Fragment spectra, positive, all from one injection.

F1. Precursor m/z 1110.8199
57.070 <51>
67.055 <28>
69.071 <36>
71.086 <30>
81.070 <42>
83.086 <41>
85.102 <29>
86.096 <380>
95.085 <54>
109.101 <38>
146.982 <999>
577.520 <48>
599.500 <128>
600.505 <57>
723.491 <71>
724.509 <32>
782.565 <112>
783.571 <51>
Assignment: No annotation. It comes off at 333 s.

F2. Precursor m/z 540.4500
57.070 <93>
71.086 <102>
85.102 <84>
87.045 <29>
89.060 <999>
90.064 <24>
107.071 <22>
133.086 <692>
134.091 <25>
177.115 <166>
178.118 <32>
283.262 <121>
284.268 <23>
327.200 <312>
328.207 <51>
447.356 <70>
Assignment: Peaks explained: 327.200 C14H31O8+, 283.262 C18H35O2+, 85.102 C6H13+, 71.086 C5H11+, 57.070 C4H9+. [M+NH4]+ of C28H58O8; a weak lead is CCCCCCCCCCCCCCOCCOCCOCCOCCOCCOCCOCCO or something close to it. Class: Organooxygen compounds. (p = 0.59). It comes off at 337 s.
Candidates for C28H58O8 [M+NH4]+, with the chance of each: CCCCCCCCCCCCCCOCCOCCOCCOCCOCCOCCOCCO, p=0.59; none of these, p=0.41

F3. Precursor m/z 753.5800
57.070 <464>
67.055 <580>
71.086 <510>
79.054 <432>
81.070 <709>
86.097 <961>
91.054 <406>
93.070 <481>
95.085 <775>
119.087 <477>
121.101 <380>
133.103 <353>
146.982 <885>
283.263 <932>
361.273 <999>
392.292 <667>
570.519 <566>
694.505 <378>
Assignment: Tentative composition C41H83N2NaO6P+. A better scan would help confirm this. (p = 0.89). It comes off at 337 s.

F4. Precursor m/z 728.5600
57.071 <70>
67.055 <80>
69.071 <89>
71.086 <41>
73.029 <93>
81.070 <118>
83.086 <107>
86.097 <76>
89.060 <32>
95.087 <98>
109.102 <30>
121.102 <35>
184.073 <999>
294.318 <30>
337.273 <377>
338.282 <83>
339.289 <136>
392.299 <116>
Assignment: Tentative composition C41H79NO7P+. (p = 0.84). It comes off at 338 s.

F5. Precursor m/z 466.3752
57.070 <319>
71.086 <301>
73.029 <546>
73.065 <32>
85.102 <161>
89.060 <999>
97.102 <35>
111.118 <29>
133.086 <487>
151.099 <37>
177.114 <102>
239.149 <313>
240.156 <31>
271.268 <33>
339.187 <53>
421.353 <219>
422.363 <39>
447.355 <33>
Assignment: C24H52NO7+; most likely C24H48O7 as [M+NH4]+. No structure assigned. Class: Carboxylic acids and derivatives. (p = 0.90). It comes off at 340 s.
Candidates for C24H48O7 [M+NH4]+, with the chance of each: CCCCCCCCCCCCCC(=O)OCCOCCOCCOCCOCCO, p=0.07; CCCCCCCCCCCCCOCCOCCOCCOCCOCCOC=O (in silico), p=0.07; CCCCCCCCCCCCOCCOCCOCCOCCOCCOC(C)=O, p=0.04; none of these, p=0.82

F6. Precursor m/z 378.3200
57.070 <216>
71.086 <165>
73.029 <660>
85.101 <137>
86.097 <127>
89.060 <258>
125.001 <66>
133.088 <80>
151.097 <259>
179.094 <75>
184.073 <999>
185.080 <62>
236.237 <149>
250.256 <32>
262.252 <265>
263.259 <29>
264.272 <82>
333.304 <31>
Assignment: Not annotated. It comes off at 340 s.

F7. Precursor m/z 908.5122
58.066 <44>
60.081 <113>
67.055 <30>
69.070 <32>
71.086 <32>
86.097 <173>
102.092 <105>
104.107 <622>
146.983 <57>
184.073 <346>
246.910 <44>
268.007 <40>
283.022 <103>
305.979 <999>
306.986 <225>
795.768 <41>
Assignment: Not annotated. It comes off at 340 s.

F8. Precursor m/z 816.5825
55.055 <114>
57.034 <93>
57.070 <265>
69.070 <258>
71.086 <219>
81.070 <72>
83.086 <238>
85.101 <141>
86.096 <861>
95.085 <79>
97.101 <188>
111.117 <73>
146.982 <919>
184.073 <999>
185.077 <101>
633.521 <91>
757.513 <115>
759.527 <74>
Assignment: Tentative composition C48H83NO7P+. This ion alone may not settle the call. (p = 0.51). It comes off at 340 s.

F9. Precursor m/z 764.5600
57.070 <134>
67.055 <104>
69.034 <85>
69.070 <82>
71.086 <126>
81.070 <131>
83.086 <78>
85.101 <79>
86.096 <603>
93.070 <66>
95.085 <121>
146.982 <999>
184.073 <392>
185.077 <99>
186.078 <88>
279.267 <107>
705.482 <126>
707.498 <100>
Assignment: Fragments: 146.982 C2H5NaO4P+, 86.096 C5H12N+. Tentatively the lipid PC O-34:3 (C42H80NO7P, [M+Na]+). (p = 0.85). It comes off at 341 s.

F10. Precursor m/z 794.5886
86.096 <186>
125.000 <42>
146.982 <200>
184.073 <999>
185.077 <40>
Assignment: Peaks explained: 184.073 C5H15NO4P+, 125.000 C2H6O4P+, 86.096 C5H12N+. Tentatively the lipid PC O-34:1;O3 (C42H84NO10P, [M+H]+). (p = 0.67). It comes off at 341 s.

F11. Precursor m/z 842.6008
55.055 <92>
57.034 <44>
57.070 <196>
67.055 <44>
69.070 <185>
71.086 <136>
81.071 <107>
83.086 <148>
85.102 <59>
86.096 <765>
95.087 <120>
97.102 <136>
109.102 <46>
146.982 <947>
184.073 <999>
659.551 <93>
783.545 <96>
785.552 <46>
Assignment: Not annotated. It comes off at 343 s.

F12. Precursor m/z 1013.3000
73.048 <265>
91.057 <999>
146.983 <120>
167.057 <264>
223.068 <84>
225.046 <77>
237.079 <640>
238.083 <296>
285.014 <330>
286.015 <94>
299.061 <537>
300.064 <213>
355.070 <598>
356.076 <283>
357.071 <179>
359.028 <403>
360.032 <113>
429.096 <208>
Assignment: Likely siloxane background ion. (p = 0.95). It comes off at 344 s.

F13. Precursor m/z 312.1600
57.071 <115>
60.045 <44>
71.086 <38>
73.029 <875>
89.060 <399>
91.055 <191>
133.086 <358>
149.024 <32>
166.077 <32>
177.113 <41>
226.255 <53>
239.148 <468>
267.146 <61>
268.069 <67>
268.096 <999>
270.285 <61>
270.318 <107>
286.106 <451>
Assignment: No annotation. It comes off at 345 s.

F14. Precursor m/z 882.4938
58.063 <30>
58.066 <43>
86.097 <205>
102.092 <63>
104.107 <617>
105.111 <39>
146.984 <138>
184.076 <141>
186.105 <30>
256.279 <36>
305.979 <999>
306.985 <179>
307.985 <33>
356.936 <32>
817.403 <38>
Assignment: No confident match or formula. It comes off at 347 s.

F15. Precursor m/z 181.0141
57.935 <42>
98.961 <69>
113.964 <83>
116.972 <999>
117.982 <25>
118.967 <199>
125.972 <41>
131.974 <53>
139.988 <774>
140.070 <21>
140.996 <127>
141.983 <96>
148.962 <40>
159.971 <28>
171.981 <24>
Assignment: Likely inorganic or metal-containing ion. (p = 0.80). It comes off at 347 s.

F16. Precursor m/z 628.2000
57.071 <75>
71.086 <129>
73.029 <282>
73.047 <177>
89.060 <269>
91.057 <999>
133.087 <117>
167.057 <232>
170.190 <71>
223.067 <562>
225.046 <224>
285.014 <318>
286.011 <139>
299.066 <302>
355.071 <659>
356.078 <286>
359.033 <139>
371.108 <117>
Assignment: Likely siloxane background ion. (p = 0.95). It comes off at 348 s.

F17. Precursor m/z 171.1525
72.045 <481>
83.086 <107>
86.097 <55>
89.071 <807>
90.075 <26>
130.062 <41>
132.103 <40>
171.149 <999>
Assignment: Unassigned. It comes off at 348 s.

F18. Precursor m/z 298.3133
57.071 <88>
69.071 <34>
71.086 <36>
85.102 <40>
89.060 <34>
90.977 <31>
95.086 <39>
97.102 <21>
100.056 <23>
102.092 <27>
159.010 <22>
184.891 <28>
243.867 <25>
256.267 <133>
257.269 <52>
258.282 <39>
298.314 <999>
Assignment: Mass differences fit C3H6 to 256.267. It comes off at 349 s.

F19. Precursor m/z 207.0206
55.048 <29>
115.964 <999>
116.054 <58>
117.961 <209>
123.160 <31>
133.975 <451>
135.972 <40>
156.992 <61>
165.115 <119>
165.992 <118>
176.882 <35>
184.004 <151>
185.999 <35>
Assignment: Likely inorganic or metal-containing ion. A better scan would help confirm this. (p = 0.76). It comes off at 350 s.

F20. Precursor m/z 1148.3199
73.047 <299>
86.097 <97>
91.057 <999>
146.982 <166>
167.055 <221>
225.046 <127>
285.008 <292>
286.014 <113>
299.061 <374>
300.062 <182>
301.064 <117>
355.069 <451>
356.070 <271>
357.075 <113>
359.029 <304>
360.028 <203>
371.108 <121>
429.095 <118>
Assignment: Likely siloxane background ion. (p = 0.95). It comes off at 350 s.

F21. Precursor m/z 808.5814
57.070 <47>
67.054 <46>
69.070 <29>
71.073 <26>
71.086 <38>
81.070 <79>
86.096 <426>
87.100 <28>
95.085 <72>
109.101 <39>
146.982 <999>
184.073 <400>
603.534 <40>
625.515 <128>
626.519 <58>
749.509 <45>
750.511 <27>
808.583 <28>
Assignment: Assigned ions: 146.982 C2H5NaO4P+, 86.096 C5H12N+. Tentative composition C44H84NNaO8P+. Class: Glycerophospholipids. (p = 0.77). It comes off at 351 s.

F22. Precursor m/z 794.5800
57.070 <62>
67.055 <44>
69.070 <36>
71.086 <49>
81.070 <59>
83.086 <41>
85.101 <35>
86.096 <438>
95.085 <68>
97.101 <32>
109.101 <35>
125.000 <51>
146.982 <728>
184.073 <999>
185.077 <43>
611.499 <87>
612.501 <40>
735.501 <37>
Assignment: Not annotated. It comes off at 352 s.

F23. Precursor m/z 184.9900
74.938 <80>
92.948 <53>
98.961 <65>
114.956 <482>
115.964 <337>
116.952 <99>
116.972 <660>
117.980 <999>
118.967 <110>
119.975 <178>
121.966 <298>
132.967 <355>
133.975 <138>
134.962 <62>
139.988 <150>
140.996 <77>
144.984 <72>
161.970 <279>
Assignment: Likely inorganic or metal-containing ion. (p = 0.80). It comes off at 352 s.

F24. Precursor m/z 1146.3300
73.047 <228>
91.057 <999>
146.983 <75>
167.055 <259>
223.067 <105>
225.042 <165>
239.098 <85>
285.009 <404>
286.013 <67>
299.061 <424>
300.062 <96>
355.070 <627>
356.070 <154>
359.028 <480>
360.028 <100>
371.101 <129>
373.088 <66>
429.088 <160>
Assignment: Likely siloxane background ion. (p = 0.95). It comes off at 352 s.

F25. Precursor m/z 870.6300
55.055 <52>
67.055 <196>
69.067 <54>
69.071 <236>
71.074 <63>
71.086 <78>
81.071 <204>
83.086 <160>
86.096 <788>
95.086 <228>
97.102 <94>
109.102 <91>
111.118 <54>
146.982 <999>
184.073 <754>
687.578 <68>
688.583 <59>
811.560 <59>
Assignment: Unassigned. It comes off at 352 s.

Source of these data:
Instrument: Q Exactive
Run type: blank
Method: C18 RP-UHPLC, positive mode, Q Exactive
Project: ONR HumanStudy
